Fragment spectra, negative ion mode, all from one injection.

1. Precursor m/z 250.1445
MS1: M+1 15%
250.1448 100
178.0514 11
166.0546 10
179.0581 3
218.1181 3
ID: C14H20NO3-; most likely C14H21NO3 as [M-H]-. No structure assigned. tR 0.8 min. CE 40.
Peak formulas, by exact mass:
  178.0514 C9H8NO3- (C5H12 lost)
  179.0581 C9H9NO3-•
  218.1181 C13H16NO2- (CH4O lost)
  250.1448 C14H20NO3- (precursor)

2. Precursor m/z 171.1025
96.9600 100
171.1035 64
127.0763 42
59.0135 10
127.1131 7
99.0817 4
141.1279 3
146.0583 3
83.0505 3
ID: Tentative composition C9H15O3-. The spectrum may be mixed. tR 0.8 min. CE 40.

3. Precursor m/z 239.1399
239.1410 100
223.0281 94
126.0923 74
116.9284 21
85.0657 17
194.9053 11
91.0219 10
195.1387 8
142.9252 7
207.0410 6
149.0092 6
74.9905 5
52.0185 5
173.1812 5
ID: Tentative composition C12H19N2O3-. This scan alone may not settle the call. The spectrum may be mixed. tR 0.8 min. CE 40.

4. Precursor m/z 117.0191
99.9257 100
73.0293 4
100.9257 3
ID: The ion is C4H5O4-. The spectrum may be mixed. tR 0.8 min. CE 40.

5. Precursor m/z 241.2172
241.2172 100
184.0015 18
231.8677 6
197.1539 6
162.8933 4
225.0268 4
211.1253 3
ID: C15H29O2-; most likely C15H30O2 as [M-H]-. No structure assigned. The spectrum may be mixed. tR 0.8 min. CE 40.

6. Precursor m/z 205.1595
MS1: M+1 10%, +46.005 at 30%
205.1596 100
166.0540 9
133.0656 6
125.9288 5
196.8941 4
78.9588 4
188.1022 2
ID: Tentative composition C14H21O-. This scan alone may not settle the call. tR 0.8 min. CE 40.

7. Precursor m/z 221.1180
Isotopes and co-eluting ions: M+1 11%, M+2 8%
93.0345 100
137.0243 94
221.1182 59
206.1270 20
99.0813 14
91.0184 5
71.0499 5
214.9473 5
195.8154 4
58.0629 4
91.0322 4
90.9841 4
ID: [M-H]- of C13H18O3; a weak lead is Hexyl salicylate, CCCCCCOC(=O)c1ccccc1O or something close to it. Class: Benzene and substituted derivatives. tR 0.8 min. CE 40.
Peak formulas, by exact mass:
  71.0499 C4H7O-
  93.0345 C6H5O-
  99.0813 C6H11O-
  137.0243 C7H5O3- (C6H12 lost)
  221.1182 C13H17O3- (precursor)
Chance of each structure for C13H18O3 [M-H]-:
  Hexyl salicylate, CCCCCCOC(=O)c1ccccc1O 39%
  something else 61%

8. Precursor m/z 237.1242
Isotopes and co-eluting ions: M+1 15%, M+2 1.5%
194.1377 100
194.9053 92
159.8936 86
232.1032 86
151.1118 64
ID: Tentative composition C12H17N2O3-. Some main peaks are unassigned, so the spectrum may be mixed. tR 0.9 min. CE 40.

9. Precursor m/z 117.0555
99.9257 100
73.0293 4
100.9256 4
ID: Tentative composition C5H9O3-. Another ion of the same compound would help confirm this. The spectrum may be mixed. tR 0.9 min. CE 40.

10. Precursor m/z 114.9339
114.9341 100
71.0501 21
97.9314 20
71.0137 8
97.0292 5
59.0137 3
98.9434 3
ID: No confident match or formula. The spectrum may be mixed. tR 0.9 min. CE 40.

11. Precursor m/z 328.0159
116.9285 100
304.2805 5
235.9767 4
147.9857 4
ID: Reads as inorganic or metal-containing ion. tR 0.9 min. CE 40.

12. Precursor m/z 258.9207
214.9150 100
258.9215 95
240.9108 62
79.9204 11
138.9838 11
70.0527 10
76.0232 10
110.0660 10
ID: Reads as inorganic or metal-containing ion. tR 0.9 min. CE 40.

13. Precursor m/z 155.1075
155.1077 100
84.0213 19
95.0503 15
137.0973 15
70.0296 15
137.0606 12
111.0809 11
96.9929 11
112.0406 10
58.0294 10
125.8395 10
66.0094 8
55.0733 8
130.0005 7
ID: The ion is C9H15O2-. This scan alone may not settle the call. The spectrum may be mixed. tR 0.9 min. CE 40.

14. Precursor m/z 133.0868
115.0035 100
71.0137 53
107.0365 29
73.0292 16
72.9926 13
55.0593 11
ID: Tentative composition C6H13O3-. The spectrum may be mixed. tR 0.9 min. CE 40.

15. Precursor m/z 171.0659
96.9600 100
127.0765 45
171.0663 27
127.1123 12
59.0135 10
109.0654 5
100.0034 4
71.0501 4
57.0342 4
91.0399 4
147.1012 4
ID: The ion is C8H11O4-. The spectrum may be mixed. tR 0.9 min. CE 40.

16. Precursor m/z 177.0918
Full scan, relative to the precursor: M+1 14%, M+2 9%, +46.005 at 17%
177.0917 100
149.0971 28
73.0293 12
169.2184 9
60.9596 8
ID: C11H13O2-; most likely C11H14O2 as [M-H]-. No structure assigned. tR 0.9 min. CE 40.
Peak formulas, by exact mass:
  73.0293 C3H5O2-
  149.0971 C10H13O- (CO lost)
  177.0917 C11H13O2- (precursor)

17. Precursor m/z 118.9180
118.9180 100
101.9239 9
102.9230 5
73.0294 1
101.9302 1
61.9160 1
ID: Reads as inorganic or metal-containing ion. tR 0.9 min. CE 40.

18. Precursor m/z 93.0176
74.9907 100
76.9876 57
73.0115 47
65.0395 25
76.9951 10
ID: Neutral losses: HF to 73.0115. The spectrum may be mixed. tR 0.9 min. CE 40.

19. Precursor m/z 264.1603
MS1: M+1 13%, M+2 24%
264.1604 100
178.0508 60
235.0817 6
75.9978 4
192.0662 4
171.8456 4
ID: C15H22NO3-; most likely C15H23NO3 as [M-H]-. No structure assigned. tR 0.9 min. CE 40.
Peak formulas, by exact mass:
  178.0508 C9H8NO3- (C6H14 lost)
  192.0662 C10H10NO3- (C5H12 lost)
  264.1604 C15H22NO3- (precursor)

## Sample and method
Mass spectrometer: Thermo Q Exactive HF-X Orbitrap
Preparation in this study: Tissue (10 mg) extracted in 80% methanol with heavy-labelled internal standards; HILIC ZIC-pHILIC pH 9; Q Exactive HF-X, positive/negative polarity switching, full MS; pooled QC injected regularly.
Method: data-dependent MS/MS, negative mode
Run type: pooled QC
Run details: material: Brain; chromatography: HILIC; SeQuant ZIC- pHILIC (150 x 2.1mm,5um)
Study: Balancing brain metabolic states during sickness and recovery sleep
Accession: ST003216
